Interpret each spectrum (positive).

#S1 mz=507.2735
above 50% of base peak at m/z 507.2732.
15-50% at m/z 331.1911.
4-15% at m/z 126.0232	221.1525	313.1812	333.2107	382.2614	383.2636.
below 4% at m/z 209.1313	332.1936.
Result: No annotation. Observed at 3.8 min.

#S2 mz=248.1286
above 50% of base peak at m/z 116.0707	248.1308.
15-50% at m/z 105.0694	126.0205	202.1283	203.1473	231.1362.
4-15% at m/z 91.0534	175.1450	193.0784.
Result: Low-mass fragments fit 116.0707 C5H10NO2+, 105.0694 C8H9+, 91.0534 C7H7+. Observed at 3.8 min.

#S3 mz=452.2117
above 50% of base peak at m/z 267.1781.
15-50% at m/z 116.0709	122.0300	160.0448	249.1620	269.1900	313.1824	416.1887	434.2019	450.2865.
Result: Neutral losses: H2O to 434.2019. Low-mass fragments fit 116.0709 C5H10NO2+. Observed at 3.8 min.

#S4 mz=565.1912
above 50% of base peak at m/z 257.0809 [C15H13O4+].
15-50% at m/z 85.0289 [C4H5O2+]	147.0657 [C6H11O4+]	258.0844.
4-15% at m/z 126.0220	129.0544 [C6H9O3+]	131.0513	201.0634	323.1041	419.1350 [C21H23O9+].
Result: Likely formula C27H32O13 ([M+H]+, ion C27H33O13+). Observed at 3.8 min.
Possible structures for C27H32O13 [M+H]+ (probability): Pinocembrin 7-rhamnosylglucoside, CC1OC(OC2C(Oc3cc(O)c4c(c3)OC(c3ccccc3)CC4=O)OC(CO)C(O)C2O)C(O)C(O)C1O, p=20% | CC1OC(OCC2OC(Oc3cc(O)c4c(c3)OC(c3ccccc3)CC4=O)C(O)C(O)C2O)C(O)C(O)C1O, p=16% | CC1OC(OC2C(O)C(CO)OC(Oc3cc(O)c4c(c3)OC(c3ccccc3)CC4=O)C2O)C(O)C(O)C1O, p=7% | none of these, p=57%

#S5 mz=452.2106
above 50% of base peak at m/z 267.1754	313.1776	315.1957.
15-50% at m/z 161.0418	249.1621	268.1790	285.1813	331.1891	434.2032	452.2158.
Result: No confident match or formula. Observed at 3.8 min.

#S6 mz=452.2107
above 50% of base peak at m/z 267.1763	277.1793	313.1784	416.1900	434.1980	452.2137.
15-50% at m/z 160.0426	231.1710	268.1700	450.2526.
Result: Neutral losses: 2 H2O to 416.1900. Observed at 3.8 min.

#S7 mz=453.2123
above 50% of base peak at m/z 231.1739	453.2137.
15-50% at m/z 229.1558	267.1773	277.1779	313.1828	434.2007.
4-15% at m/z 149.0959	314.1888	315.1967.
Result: Tentative formulas, best first: C22H28F3N4O3+ (86% of fragment height). Observed at 3.9 min.

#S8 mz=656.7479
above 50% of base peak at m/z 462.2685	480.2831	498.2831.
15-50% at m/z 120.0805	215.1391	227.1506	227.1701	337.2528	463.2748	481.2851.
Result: Low-mass fragments fit 120.0805 C8H10N+. Commonly read as 120.0805 (phenylalanine immonium), though other structures fit. Observed at 3.9 min.

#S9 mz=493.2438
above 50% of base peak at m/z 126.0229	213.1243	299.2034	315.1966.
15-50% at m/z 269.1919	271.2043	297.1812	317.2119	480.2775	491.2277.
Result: Neutral losses: C6H8O6 to 317.2119. Observed at 3.9 min.

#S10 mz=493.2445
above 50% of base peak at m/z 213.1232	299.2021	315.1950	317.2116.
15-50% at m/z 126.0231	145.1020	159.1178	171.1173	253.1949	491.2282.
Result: Ion formula probably C26H37O9+. This scan alone may not settle the call. Observed at 3.9 min.

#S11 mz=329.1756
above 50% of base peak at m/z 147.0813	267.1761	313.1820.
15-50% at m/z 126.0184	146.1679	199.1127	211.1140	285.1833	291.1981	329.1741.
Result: Ion formula probably C20H25O4+. Observed at 3.9 min.

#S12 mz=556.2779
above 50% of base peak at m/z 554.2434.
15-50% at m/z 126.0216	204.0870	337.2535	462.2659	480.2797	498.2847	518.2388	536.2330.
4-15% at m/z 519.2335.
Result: Unknown. Observed at 3.9 min.

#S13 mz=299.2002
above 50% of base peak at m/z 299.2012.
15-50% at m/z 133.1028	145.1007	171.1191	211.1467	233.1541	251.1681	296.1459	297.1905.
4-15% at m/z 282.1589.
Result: Ion formula probably C20H27O2+. Observed at 3.9 min.

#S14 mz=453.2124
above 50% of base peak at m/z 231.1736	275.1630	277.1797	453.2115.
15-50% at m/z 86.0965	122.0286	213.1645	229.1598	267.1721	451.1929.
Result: Neutral losses: C6H8O6 to 277.1797. Low-mass fragments fit 86.0965 C5H12N+. Commonly read as 86.0965 (leucine or isoleucine immonium), though other structures fit. Observed at 4.0 min.

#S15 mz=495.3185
above 50% of base peak at m/z 213.1232 [C10H17N2O3+]	480.2776.
15-50% at m/z 126.0221	299.1985 [C18H25N3O+•]	462.2660.
4-15% at m/z 214.1266	312.1910 [C15H26N3O4+]	317.2097	337.2511	481.2828.
Result: Ion formula probably C25H43N4O6+. Observed at 4.0 min.

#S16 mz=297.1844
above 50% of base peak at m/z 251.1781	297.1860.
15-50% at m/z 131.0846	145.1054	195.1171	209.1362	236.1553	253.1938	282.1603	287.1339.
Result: Ion formula probably C20H25O2+. Some main peaks are unassigned, so the spectrum may be mixed. Observed at 4.0 min.

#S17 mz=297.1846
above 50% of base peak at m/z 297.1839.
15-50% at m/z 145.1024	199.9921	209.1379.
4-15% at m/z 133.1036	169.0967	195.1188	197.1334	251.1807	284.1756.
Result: Ion formula probably C20H25O2+. Observed at 4.0 min.

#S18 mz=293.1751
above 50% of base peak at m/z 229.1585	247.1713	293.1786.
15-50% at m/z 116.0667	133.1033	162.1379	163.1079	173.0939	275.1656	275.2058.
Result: Neutral losses: H2O to 275.1656, CH2O2 + H2O to 229.1585. Observed at 4.0 min.

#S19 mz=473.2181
above 50% of base peak at m/z 251.1784 [C19H23+]	269.1918	297.1852 [C20H25O2+].
15-50% at m/z 130.0495	187.1106	195.1156	213.1232	298.1937 [C20H26O2+•]	299.1995 [C20H27O2+]	473.2174 [C26H33O8+ precursor].
Result: Ion formula probably C26H33O8+. Observed at 4.0 min.

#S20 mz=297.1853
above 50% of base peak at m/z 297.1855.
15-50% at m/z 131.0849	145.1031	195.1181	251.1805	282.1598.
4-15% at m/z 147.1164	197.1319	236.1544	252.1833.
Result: Neutral losses: CH2O2 to 251.1805. Low-mass fragments fit 147.1164 C11H15+, 131.0849 C10H11+. Observed at 4.0 min.

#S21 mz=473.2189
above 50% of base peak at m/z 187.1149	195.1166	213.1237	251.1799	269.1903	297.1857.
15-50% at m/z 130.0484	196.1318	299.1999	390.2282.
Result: Ion formula probably C26H33O8+. Another ion of the same compound would help confirm this. Observed at 4.0 min.

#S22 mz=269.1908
above 50% of base peak at m/z 187.1111 [C13H15O+ (loss of C6H10)]	199.1108 [C14H15O+ (loss of C5H10)]	269.1884 [C19H25O+ precursor].
15-50% at m/z 109.1010 [C8H13+]	169.0971	188.1140	213.1306.
4-15% at m/z 121.1009 [C9H13+]	141.0662	171.1211.
Result: Ion formula probably C19H25O+. Observed at 4.0 min.
Possible structures (probability): 19-Nor-4-hydroxyabieta-8,11,13-trien-7-one, CC(C)c1ccc2c(c1)C(=O)CC1C(C)(O)CCCC21C as [M+H-H2O]+, p=18% | C=C1CCCC2(C)c3ccc(C(C)C)cc3C(=O)CC12 as [M+H]+, p=17% | none of these, p=65%

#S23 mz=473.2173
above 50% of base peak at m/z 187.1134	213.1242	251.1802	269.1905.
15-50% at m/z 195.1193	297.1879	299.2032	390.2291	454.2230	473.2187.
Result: Composition C26H33O8+; not identified further. Another ion of the same compound would help confirm this. Observed at 4.0 min.

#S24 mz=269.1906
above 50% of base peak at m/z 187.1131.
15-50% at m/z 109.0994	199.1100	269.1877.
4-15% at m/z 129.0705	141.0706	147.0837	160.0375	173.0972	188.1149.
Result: Ion formula probably C19H25O+. Observed at 4.0 min.

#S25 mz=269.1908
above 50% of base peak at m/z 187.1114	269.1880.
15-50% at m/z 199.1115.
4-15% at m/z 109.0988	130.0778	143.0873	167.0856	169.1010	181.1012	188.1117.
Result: Tentative formulas, best first: C19H25O+ (51% of fragment height). Under C19H25O+: fragment formulas: 199.1115 C14H15O+, 187.1114 C13H15O+, 181.1012 C14H13+, 169.1010 C13H13+, 167.0856 C13H11+. Observed at 4.1 min.

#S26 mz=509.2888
above 50% of base peak at m/z 509.2908 [C23H45N2O8S+ precursor].
15-50% at m/z 126.0218 [C2H8NO3S+]	384.2747 [C21H38NO5+].
4-15% at m/z 171.1178 [C13H15+]	213.1240 [C10H17N2O3+]	259.1931 [C17H25NO+•]	297.1927 [C16H27NO4+•]	476.2447 [C23H40O8S+•]	494.2553	507.2700.
Result: Likely formula C23H44N2O8S ([M+H]+, ion C23H45N2O8S+). This scan alone may not settle the call. Observed at 4.1 min.
Possible structures for C23H44N2O8S [M+H]+ (probability): C[N+](C)(C)CC(CC(=O)[O-])OC(=O)CCCCCCCCCCCCC(=O)NCCS(=O)(=O)O (in silico), p=18% | none of these, p=82%

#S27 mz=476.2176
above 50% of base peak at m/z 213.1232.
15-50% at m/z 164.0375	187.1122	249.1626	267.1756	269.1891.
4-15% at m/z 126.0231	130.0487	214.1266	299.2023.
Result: Not annotated. Observed at 4.1 min.

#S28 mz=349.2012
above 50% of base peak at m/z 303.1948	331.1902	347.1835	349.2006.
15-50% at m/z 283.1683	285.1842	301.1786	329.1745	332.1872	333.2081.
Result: Composition C20H29O5+; not identified further. Observed at 4.1 min.

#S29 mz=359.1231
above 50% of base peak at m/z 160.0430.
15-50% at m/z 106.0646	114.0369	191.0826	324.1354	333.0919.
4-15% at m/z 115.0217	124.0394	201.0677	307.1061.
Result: Low-mass fragments fit 106.0646 C7H8N+. Observed at 4.1 min.

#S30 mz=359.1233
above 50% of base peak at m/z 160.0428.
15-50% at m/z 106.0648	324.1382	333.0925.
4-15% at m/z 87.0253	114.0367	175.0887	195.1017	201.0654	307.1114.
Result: Low-mass fragments fit 106.0648 C7H8N+. Observed at 4.2 min.

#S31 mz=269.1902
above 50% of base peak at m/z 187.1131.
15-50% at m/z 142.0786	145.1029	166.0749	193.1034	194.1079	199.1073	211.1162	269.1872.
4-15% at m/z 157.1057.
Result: Ion formula probably C19H25O+. This scan alone may not settle the call. Observed at 4.2 min.

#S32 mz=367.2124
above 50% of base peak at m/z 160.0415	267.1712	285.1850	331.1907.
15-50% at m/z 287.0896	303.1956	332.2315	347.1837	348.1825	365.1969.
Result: Likely formula C20H30O6 ([M+H]+, ion C20H31O6+). Some main peaks are unassigned, so the spectrum may be mixed. Observed at 4.2 min.

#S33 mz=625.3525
above 50% of base peak at m/z 267.1744 [C19H23O+]	313.1809 [C20H25O3+].
15-50% at m/z 187.1120 [C13H15O+]	211.1117 [C15H15O+]	268.1777	314.1808.
4-15% at m/z 181.1048	269.1910 [C19H25O+]	295.1687 [C20H23O2+]	622.0262.
Result: Ion formula probably C40H49O6+. Observed at 4.2 min.

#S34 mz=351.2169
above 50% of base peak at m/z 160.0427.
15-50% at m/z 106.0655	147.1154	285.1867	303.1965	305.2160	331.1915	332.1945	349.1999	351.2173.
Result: Composition C20H31O5+; not identified further. Observed at 4.2 min.

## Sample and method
Species: Mus musculus
Mass spectrometer: maXis
Preparation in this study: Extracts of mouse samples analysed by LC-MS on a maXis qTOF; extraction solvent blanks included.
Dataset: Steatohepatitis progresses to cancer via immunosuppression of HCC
